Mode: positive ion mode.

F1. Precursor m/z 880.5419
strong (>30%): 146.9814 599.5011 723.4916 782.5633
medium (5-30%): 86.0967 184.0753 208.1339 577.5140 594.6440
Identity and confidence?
Precursor loses H3PO4 to 782.5633. By mass alone: 86.0967 C5H12N+. Formula: undetermined. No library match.

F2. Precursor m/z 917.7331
strong (>30%): 184.0734 [C5H15NO4P+]
medium (5-30%): 786.5946
weak (<5%): 163.9214 188.8759 206.1239 541.3463 550.2462
Which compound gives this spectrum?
Ion formula probably C51H102N2O9P+.

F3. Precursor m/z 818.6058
strong (>30%): 184.0734 [C5H15NO4P+]
medium (5-30%): 633.5756
Which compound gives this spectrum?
Likely the lipid PC O-40:7 (C48H84NO7P, [M+H]+).

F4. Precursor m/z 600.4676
strong (>30%): 89.0597 [C4H9O2+] 133.0858 [C6H13O3+] 415.2523 [C18H39O10+ (C12H27N lost)]
medium (5-30%): 52.0705 129.1277 [C8H17O+] 155.0372 177.1123 [C8H17O4+]
What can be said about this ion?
[M+NH4]+ of C30H62O10; probably Polidocanol, CCCCCCCCCCCCOCCOCCOCCOCCOCCOCCOCCOCCOCCO or a near isomer.
Ranked candidates for C30H62O10 [M+NH4]+: 84% Polidocanol, CCCCCCCCCCCCOCCOCCOCCOCCOCCOCCOCCOCCOCCO | 16% not listed

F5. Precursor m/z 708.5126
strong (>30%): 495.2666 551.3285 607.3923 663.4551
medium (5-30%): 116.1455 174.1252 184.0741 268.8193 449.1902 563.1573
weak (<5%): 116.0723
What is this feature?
Precursor loses C2H7N to 663.4551. Formula candidates: C44H71NO4P+ 0.14. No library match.

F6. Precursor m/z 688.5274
strong (>30%): 325.2736 [C20H37O3+] 339.2893 [C21H39O3+]
medium (5-30%): 81.0700 [C6H9+] 89.0598 133.0859 311.2577 [C19H35O3+] 350.2449 [C17H37NO4P+] 364.2596 [C22H36O4+•] 378.2772 [C19H41NO4P+]
weak (<5%): 69.0699 83.0859 [C6H11+] 93.0699 95.0858 [C7H11+] 325.3118 448.7617 468.0710 547.5050 630.5049
Identity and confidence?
Ion formula probably C38H75NO7P+.

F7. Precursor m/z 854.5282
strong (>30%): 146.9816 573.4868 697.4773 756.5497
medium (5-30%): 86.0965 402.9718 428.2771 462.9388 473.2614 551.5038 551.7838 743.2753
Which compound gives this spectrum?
Precursor loses H3PO4 to 756.5497. By mass alone: 86.0965 C5H12N+. Formula: undetermined. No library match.

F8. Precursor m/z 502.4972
strong (>30%): 264.2685 [C18H34N+]
medium (5-30%): 101.8531 110.0616 117.9567 221.2396 318.0438 383.1255 502.4961 [C34H64NO+ precursor]
Best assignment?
Ion formula probably C34H64NO+. Another ion of the same compound would help confirm this.

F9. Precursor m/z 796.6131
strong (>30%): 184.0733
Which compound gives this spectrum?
Likely the lipid PC O-38:5 (C46H84NO7P, [M+H]+). The selected precursor is its M+2 isotope peak.

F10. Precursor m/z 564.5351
strong (>30%): 262.2529 [C18H32N+]
medium (5-30%): 250.2525 [C17H32N+] 280.2633 [C18H34NO+] 546.5253 [C36H68NO2+ (H2O lost)]
Annotation?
A weak lead: Cer 36:2;O2, C36H69NO3, [M+H]+.

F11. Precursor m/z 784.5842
strong (>30%): 184.0733 [C5H15NO4P+]
Identity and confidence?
Likely the lipid PC 36:3 (C44H82NO8P, [M+H]+).

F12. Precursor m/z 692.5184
strong (>30%): 551.5034 [C35H67O4+ (C2H8NO4P lost)] 577.5184
weak (<5%): 71.0854 [C5H11+] 81.0700
What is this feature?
A weak lead: PE 32:0, C37H74NO8P, [M+H]+.

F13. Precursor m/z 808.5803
strong (>30%): 86.0964 [C5H12N+] 146.9818 [C2H5NaO4P+] 625.5168 749.5103 [C41H75NaO8P+ (C3H9N lost)] 808.5834 [C44H84NNaO8P+ precursor]
medium (5-30%): 184.0735 603.5339
Best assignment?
Ion formula probably C44H84NNaO8P+.

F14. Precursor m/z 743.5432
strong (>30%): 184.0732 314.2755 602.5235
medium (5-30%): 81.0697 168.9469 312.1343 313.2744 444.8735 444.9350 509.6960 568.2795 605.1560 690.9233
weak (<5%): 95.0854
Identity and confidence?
Ion formula probably C41H77NO8P+. The selected precursor is its M+1 isotope peak.

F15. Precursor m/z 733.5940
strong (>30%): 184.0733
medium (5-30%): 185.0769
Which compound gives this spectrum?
[M+H]+ of PC O-33:1, C41H82NO7P. The selected precursor is its M+1 isotope peak.

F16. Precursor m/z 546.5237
strong (>30%): 262.2527 [C18H32N+]
medium (5-30%): 250.2536 [C17H32N+] 280.2629 [C18H34NO+] 546.5248 [C36H68NO2+ precursor]
weak (<5%): 264.2684 [C18H34N+]
Identity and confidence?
A weak lead: Cer 36:2;O2, C36H69NO3, [M+H-H2O]+.

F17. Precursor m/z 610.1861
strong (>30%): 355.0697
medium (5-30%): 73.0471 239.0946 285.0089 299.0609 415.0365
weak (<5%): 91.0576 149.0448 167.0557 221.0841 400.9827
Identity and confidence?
Likely siloxane background ion.

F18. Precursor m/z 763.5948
strong (>30%): 184.0733 [C5H15NO4P+] 185.0769
medium (5-30%): 186.0777
weak (<5%): 187.0809 763.5939 [C41H84N2O8P+ precursor]
Annotation?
Ion formula probably C41H84N2O8P+.

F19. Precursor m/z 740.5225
strong (>30%): 164.0081 [C2H8NNaO4P+] 577.5187 599.4993 [C37H68NaO4+ (C2H8NO4P lost)]
medium (5-30%): 54.0784 65.9976 [C3NO+] 120.9662 170.8022 329.2626 337.0544 670.6317 697.4838
Annotation?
Likely formula C39H76NO8P ([M+Na]+, ion C39H76NNaO8P+).

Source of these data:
Organism or sample type: Homo sapiens
Mass spectrometer: Thermo Q Exactive Orbitrap
Preparation in this study: Monophasic extraction from cell plates with butanol-methanol 1:1; reversed-phase Acquity CSH C18 (100 x 2.1 mm, 1.7 um) LC, Thermo Q Exactive Orbitrap, positive mode.
Genotype: THEM6 knockout 1 (CRISPR)
Material: prostate cancer cells
Extract: butanol-methanol 1:1
Strain: 22Rv1
Sample: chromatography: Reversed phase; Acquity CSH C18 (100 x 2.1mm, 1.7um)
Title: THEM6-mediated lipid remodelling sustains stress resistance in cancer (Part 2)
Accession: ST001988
